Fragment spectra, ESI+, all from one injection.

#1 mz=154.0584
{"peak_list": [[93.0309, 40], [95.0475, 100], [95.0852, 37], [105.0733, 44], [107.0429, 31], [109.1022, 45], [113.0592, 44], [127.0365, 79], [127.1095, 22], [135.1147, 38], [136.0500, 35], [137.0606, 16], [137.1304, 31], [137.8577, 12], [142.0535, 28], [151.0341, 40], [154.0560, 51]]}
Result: No confident match or formula. tR 3.0 min.

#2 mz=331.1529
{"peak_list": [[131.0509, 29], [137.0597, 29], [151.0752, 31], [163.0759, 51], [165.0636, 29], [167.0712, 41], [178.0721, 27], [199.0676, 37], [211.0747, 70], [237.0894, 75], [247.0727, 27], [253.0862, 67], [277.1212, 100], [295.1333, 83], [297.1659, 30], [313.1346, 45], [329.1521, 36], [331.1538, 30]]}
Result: Composition C19H23O5+; not identified further. A better scan would help confirm this. tR 3.0 min.

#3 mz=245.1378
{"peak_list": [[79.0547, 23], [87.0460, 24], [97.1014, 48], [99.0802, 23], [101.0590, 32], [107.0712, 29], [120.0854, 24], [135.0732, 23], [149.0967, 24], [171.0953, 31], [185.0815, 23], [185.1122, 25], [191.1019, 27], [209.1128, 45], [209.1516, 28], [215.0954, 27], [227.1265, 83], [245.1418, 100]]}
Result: Precursor loses H2O to 227.1265, C6H10O4 to 99.0802. Fragments with one fitting formula: 107.0712 C4H11O3+, 97.1014 C7H13+, 79.0547 C6H7+. tR 3.0 min.

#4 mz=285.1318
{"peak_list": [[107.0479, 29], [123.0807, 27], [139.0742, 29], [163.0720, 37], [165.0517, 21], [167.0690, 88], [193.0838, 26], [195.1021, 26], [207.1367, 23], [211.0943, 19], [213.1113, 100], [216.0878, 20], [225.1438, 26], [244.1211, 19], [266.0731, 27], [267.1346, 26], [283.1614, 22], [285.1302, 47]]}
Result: Precursor loses C6H10O4 to 139.0742. tR 3.0 min.

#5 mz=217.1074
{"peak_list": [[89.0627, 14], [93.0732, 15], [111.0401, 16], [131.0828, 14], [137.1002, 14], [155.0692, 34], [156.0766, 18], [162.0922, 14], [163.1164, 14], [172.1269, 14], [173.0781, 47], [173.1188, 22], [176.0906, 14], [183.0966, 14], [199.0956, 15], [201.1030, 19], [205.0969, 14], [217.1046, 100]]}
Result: Precursor loses H2O to 199.0956. tR 3.0 min.

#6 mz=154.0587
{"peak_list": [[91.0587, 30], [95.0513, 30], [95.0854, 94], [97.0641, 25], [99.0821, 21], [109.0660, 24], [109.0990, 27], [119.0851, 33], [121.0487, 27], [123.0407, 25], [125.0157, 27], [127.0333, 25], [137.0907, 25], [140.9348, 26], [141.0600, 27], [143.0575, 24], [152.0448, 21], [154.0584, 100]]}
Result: Fragments with one fitting formula: 152.0448 C6H6N3O2+. tR 3.0 min.

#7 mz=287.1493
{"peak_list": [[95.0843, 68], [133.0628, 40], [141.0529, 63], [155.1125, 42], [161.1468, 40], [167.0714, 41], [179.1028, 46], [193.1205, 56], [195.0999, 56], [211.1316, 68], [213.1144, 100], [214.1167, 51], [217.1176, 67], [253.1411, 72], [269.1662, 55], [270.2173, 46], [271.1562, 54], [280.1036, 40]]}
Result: Tentative composition C14H23O6+. A better scan would help confirm this. Much of the strong signal is not assigned to this ion. tR 3.0 min.

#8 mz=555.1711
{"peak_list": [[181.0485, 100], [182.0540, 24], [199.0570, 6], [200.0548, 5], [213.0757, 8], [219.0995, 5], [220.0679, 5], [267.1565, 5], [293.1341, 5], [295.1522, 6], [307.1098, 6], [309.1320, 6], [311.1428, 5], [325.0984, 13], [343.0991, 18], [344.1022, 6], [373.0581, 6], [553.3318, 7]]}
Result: Tentative composition C25H31O14+. A better scan would help confirm this. tR 3.1 min.
Peak formulas, by exact mass: 181.0485 = C9H9O4+ | 213.0757 = C10H13O5+ | 293.1341 = C23H17+ | 295.1522 = C16H23O5+ | 309.1320 = C16H21O6+ | 311.1428 = C23H19O+

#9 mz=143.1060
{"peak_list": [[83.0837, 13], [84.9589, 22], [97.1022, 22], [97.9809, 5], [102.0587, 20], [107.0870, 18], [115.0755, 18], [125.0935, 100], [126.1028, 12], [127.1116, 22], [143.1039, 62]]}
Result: Precursor loses C2H4 to 115.0755, C2H4O2 to 83.0837. Fragments with one fitting formula: 97.1022 C7H13+. tR 3.1 min.

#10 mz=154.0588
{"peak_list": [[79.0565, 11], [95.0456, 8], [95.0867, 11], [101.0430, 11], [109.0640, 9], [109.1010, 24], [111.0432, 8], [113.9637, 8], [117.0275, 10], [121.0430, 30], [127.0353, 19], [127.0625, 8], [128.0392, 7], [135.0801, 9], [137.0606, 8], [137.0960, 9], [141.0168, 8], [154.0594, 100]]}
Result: Not annotated. tR 3.1 min.

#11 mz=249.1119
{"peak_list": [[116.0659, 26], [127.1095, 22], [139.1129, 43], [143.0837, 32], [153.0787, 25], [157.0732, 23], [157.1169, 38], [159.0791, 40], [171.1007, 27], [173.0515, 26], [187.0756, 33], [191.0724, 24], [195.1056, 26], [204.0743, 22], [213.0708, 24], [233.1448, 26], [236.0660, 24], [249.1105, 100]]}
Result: Tentative composition C14H17O4+. Much of the strong signal is not assigned to this ion. tR 3.1 min.

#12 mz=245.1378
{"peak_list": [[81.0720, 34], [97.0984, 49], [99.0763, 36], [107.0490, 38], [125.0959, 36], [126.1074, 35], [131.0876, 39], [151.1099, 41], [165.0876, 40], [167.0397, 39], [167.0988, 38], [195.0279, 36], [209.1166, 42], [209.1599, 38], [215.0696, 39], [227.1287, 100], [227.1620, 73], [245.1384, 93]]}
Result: Tentative composition C12H21O5+. A better scan would help confirm this. Much of the strong signal is not assigned to this ion. tR 3.1 min.

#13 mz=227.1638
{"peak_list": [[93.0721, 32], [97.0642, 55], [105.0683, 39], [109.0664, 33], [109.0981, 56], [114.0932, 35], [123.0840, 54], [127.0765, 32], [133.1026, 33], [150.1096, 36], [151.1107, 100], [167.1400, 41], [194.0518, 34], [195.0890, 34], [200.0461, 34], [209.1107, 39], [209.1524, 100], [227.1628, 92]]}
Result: Tentative composition C13H23O3+. Much of the strong signal is not assigned to this ion. tR 3.1 min.

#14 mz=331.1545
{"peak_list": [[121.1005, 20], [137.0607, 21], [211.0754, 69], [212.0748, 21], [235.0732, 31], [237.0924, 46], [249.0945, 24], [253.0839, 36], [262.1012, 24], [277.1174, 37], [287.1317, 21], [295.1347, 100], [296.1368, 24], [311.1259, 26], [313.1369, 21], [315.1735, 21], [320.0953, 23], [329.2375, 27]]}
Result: Ion C19H23O5+, likely [M+H]+ of C19H22O5; structure open. tR 3.1 min.

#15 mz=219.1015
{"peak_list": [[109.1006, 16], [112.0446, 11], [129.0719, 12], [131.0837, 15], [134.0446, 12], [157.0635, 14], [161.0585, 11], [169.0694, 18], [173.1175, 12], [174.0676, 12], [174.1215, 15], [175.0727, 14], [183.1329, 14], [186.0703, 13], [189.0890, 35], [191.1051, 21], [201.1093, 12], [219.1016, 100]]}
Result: Composition C13H15O3+; not identified further. tR 3.1 min.

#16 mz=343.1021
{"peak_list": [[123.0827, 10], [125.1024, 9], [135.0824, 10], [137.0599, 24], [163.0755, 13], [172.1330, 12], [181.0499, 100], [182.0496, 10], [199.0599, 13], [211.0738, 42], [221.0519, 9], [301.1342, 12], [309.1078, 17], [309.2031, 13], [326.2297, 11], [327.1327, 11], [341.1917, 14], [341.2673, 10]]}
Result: Tentative composition C15H19O9+. tR 3.1 min.

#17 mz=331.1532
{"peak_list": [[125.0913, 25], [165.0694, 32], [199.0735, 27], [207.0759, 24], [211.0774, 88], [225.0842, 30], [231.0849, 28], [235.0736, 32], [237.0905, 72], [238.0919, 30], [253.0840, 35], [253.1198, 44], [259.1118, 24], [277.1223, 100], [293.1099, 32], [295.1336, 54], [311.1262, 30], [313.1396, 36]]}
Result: Composition C19H23O5+; not identified further. A better scan would help confirm this. tR 3.1 min.

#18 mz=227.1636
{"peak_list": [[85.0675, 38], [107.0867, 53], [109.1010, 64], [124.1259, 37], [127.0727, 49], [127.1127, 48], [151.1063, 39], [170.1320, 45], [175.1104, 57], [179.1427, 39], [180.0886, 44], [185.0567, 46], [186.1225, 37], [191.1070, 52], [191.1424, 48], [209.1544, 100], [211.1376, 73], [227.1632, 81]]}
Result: Tentative composition C13H23O3+. Much of the strong signal is not assigned to this ion. tR 3.1 min.

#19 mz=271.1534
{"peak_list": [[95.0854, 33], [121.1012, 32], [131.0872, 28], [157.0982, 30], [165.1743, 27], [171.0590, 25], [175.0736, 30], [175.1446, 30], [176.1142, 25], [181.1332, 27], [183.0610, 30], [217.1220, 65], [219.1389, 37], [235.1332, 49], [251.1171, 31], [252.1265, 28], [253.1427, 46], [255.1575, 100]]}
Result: Tentative composition C14H23O5+. Much of the strong signal is not assigned to this ion. tR 3.1 min.

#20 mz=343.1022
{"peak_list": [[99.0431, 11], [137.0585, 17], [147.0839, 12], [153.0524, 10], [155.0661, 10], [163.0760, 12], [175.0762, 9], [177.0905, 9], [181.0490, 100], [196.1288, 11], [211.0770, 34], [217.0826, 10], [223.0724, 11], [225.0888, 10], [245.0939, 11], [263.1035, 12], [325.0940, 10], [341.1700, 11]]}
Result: Tentative composition C15H19O9+. tR 3.1 min.

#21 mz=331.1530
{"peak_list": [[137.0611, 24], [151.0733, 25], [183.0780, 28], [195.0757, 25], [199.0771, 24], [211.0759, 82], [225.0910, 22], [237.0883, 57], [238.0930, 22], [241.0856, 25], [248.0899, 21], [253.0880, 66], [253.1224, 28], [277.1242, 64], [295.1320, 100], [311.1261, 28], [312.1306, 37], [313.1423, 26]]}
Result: Tentative composition C19H23O5+. tR 3.1 min.

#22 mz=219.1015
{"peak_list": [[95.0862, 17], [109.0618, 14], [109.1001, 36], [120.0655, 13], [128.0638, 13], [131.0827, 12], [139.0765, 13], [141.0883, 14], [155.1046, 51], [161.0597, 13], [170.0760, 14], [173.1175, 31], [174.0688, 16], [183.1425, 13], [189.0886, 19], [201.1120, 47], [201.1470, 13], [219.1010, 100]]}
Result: Tentative composition C13H15O3+. Much of the strong signal is not assigned to this ion. tR 3.1 min.

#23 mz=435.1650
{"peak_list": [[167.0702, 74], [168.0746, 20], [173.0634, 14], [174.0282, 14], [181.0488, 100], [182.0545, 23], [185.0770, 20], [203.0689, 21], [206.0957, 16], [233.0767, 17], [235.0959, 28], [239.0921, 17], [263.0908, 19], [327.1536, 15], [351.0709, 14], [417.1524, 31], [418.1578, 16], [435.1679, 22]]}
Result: Ion C22H27O9+, likely [M+H]+ of C22H26O9; structure open. tR 3.1 min.

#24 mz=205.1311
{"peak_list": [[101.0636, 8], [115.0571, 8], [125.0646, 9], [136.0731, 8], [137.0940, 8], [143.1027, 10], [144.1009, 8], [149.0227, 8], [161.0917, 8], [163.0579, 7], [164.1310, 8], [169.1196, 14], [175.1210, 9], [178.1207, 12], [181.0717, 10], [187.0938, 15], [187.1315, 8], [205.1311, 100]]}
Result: Tentative composition C10H18N2NaO+. Another ion of the same compound would help confirm this. tR 3.1 min.

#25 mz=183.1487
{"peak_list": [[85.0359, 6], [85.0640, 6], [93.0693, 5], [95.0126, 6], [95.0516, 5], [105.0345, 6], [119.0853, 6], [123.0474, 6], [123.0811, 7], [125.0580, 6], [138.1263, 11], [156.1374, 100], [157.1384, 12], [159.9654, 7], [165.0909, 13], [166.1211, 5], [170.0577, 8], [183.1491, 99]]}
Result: Ion C10H19N2O+, likely [M+H]+ of C10H18N2O; structure open. tR 3.1 min.
Peak formulas, by exact mass: 85.0640 = C5H9O+ (C5H10N2 lost) | 93.0693 = C7H9+ (C3H10N2O lost) | 119.0853 = C9H11+ (CH8N2O lost) | 123.0811 = C8H11O+ (C2H8N2 lost) | 156.1374 = C9H18NO+ (HCN lost) | 183.1491 = precursor

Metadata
Listed for the study as a whole: Homo sapiens, environmental samples
Instrument: maXis
Preparation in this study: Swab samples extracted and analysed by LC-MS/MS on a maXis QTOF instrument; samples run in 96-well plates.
Sample metadata: material: house floor surface
Project: Amazon skin and environmental samples
